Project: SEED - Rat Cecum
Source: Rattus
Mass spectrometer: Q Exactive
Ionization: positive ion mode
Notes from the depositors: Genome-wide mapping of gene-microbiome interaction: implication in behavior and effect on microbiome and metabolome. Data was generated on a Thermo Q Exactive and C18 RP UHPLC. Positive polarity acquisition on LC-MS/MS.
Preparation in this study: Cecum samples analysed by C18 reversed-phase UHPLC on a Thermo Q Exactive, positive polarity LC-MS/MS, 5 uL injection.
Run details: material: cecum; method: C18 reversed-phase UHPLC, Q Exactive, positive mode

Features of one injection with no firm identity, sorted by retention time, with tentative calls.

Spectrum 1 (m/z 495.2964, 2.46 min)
53.967,5; 56.050,8 = C3H6N+; 72.081,10 = C4H10N+; 81.946,7; 84.081,35 = C5H10N+; 89.983,7 = CNO4+; 100.076,34 = C5H10NO+; 112.112,49 = C7H14N+; 129.138,11 = C7H17N2+; 155.118,39 = C8H15N2O+; 255.769,7; 328.722,9; 343.147,7; 375.247,9; 421.213,7 = C25H29N2O4+ (loss of C3H10N2); 466.269,15 = C27H36N3O4+ (loss of CH3N); 478.273,11; 495.296,100 = precursor
Identity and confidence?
Likely formula C28H38N4O4 ([M+H]+, ion C28H39N4O4+). (p = 0.88).
Candidates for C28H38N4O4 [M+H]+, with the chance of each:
O=C1CC2NCCCNCCCCN(CCCN1)C(=O)CCc1ccc(O)c(c1)Oc1ccc2cc1 (in silico): 0.13
O=C1CC(c2ccc(O)cc2)NCCCNCCCCN(C(=O)C=Cc2ccc(O)cc2)CCCN1: 0.03
none of these: 0.84

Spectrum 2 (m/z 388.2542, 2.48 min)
50.895,2; 70.038,4; 84.081,3; 89.060,100 = C4H9O2+; 133.086,45 = C6H13O3+; 177.112,17 = C8H17O4+; 322.691,4; 371.085,4; 371.228,14 = C16H35O9+ (loss of NH3); 372.126,3
Which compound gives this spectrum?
Likely Octaethylene glycol, OCCOCCOCCOCCOCCOCCOCCOCCO (C16H34O9, [M+NH4]+). (p = 0.79).
Candidates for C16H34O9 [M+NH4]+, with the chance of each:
Octaethylene glycol, OCCOCCOCCOCCOCCOCCOCCOCCO: 0.79
none of these: 0.21

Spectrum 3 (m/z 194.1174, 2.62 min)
54.923,1; 58.066,18 = C3H8N+; 71.952,1; 91.055,1; 94.065,2; 105.069,3 = C8H9+ (loss of C3H7NO2); 107.049,7 = C7H7O+ (loss of C4H9NO); 133.101,21 = C10H13+ (loss of CH3NO2); 134.105,6; 135.044,59 = C8H7O2+ (loss of C3H9N); 138.089,2; 147.117,2; 176.069,2; 194.117,100 = precursor
Best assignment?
[M]+ of C11H16NO2; best candidate, uncertain: (4-carboxyphenyl)methyl-trimethylazanium, C[N+](C)(C)Cc1ccc(C(=O)O)cc1. (p = 0.55).
Candidates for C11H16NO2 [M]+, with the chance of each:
(4-carboxyphenyl)methyl-trimethylazanium, C[N+](C)(C)Cc1ccc(C(=O)O)cc1: 0.55
(3-carboxyphenyl)methyl-trimethylazanium, C[N+](C)(C)Cc1cccc(C(=O)O)c1: 0.06
none of these: 0.39

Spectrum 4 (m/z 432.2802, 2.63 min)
56.045,1; 86.096,2; 87.044,3; 89.060,100 = C4H9O2+; 133.086,62 = C6H13O3+; 134.089,2; 177.112,13 = C8H17O4+; 221.139,1; 378.786,1; 415.254,12 = C18H39O10+ (loss of NH3)
Which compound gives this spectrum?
Likely Nonaethylene glycol, OCCOCCOCCOCCOCCOCCOCCOCCOCCO (C18H38O10, [M+NH4]+). (p = 0.88).
Candidates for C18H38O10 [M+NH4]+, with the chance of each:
Nonaethylene glycol, OCCOCCOCCOCCOCCOCCOCCOCCOCCO: 0.88
none of these: 0.12

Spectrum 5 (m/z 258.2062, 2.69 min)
86.097,6 = C5H12N+; 96.102,5; 172.089,5; 240.195,47 = C14H26NO2+ (loss of H2O); 258.207,100 = precursor
Identity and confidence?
Likely formula C14H27NO3 ([M+H]+, ion C14H28NO3+). (p = 0.78).
Candidates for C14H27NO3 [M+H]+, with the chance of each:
10-morpholin-4-yldecanoic acid, O=C(O)CCCCCCCCCN1CCOCC1 (in silico): 0.06
2-(4-hydroxy-1-propylazepan-4-yl)-3-methylbutanoic acid, CCCN1CCCC(O)(C(C(=O)O)C(C)C)CC1: 0.05
carboxymethyl-diethyl-(2-hydroxyoct-7-enyl)azanium, C=CCCCCC(O)C[N+](CC)(CC)CC(=O)[O-]: 0.04
none of these: 0.85

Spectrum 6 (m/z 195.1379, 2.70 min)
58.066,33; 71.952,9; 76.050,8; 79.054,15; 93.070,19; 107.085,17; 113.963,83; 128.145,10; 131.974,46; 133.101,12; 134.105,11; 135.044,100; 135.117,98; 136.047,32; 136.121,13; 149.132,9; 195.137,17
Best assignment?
Likely formula C12H18O2 ([M+H]+, ion C12H19O2+).

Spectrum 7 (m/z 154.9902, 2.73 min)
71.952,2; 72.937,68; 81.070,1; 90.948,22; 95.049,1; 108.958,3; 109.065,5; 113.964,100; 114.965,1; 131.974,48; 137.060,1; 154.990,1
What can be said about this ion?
Reads as inorganic or metal-containing ion. (p = 0.80)

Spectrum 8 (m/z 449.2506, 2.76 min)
431.241,14 = C23H36NaO6+ (loss of H2O); 432.243,1; 449.251,100 = precursor
Identity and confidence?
Likely formula C23H38O7 ([M+Na]+, ion C23H38NaO7+). (p = 0.70)

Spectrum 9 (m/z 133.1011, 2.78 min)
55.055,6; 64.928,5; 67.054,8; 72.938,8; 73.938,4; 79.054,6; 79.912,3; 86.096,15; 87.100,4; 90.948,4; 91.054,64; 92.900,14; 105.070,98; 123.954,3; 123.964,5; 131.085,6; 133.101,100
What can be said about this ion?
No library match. No confident formula. Losses from the precursor: C2H4 to 105.070, C3H6 to 91.054. Low-mass fragments fit 131.085 C10H11+, 105.070 C8H9+, 91.054 C7H7+, 79.054 C6H7+, 67.054 C5H7+, 55.055 C4H7+.

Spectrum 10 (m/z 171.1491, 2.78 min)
68.952,5; 72.045,59 = C3H6NO+ (loss of C6H13N); 72.937,6; 83.085,18 = C6H11+ (loss of C3H8N2O); 86.097,46 = C5H12N+ (loss of C4H7NO); 88.893,5; 89.071,88 = C3H9N2O+ (loss of C6H10); 89.940,11; 97.007,7; 97.053,4; 107.950,8; 121.958,6; 125.961,23; 130.958,5; 130.967,41; 143.085,6; 143.118,7 = C7H15N2O+ (loss of C2H4); 143.828,5; 147.005,4; 148.018,9; 148.978,87; 171.149,100 = precursor
Annotation?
[M+H]+ of C9H18N2O; best candidate, uncertain: 3-Cyclohexyl-1,1-dimethylurea, CN(C)C(=O)NC1CCCCC1. (p = 0.58).
Candidates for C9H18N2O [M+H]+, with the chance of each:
3-Cyclohexyl-1,1-dimethylurea, CN(C)C(=O)NC1CCCCC1: 0.58
none of these: 0.42

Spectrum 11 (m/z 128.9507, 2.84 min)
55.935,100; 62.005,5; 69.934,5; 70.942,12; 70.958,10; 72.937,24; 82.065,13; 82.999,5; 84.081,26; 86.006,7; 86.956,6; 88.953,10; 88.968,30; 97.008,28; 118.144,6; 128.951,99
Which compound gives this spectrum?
Reads as inorganic or metal-containing ion. (p = 0.80)

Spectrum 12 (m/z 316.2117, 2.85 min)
84.081,30 = C5H10N+; 107.967,5; 112.076,29 = C6H10NO+; 127.060,5; 130.086,100 = C6H12NO2+; 172.005,5; 236.932,5; 316.211,47 = precursor
Identity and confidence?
Likely formula C16H29NO5 ([M+H]+, ion C16H30NO5+). (p = 0.72)

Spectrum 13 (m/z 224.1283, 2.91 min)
55.055,11 = C4H7+; 93.057,10 = C6H7N+•; 101.060,12 = C5H9O2+; 124.075,73 = C7H10NO+; 187.118,6; 224.128,100 = precursor
Which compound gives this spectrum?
Ion formula probably C12H18NO3+. (p = 0.59)

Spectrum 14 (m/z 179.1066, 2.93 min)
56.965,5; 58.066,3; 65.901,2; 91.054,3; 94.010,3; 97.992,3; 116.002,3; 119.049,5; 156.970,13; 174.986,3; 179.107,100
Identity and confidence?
Ion formula probably C11H15O2+.

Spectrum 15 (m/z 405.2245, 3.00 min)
387.214,11 = C21H32NaO5+ (loss of H2O); 388.218,1; 405.224,100 = precursor
What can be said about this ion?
Likely formula C21H34O6 ([M+Na]+, ion C21H34NaO6+). (p = 0.98).
Candidates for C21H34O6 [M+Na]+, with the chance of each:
Sarcostin, CC(O)C1(O)CCC2(O)C3(O)CC=C4CC(O)CCC4(C)C3CC(O)C12C: 0.16
CC(O)C1(O)CCC2(O)C3CC=C4CC(O)CCC4(C)C3C(O)C2(O)C1C: 0.03
none of these: 0.81

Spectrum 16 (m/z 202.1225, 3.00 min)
91.908,3; 119.085,4 = C9H11+ (loss of C4H5NO); 159.117,11 = C12H15+ (loss of HNCO); 167.044,3; 174.091,37 = C11H12NO+ (loss of C2H4); 202.122,100 = precursor
Best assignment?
Likely formula C13H15NO ([M+H]+, ion C13H16NO+). (p = 0.88)

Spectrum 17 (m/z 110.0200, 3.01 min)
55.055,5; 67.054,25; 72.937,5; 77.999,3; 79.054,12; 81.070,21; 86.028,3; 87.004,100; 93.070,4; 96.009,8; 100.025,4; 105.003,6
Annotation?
Reads as magnesium adduct ion (MgC2H4N3O+). This scan alone may not settle the call. (p = 0.90)

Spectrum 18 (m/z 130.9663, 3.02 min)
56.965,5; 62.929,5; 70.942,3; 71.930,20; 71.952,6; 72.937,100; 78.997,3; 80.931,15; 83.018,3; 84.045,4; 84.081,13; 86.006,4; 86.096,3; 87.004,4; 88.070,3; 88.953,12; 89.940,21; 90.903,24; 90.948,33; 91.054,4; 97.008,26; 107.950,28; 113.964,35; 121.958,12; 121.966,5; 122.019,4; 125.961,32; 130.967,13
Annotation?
Reads as inorganic or metal-containing ion. (p = 0.80)

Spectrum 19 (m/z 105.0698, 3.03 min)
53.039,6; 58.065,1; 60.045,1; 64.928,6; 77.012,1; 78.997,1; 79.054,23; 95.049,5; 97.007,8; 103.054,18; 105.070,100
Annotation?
Composition C8H9+; not identified further.
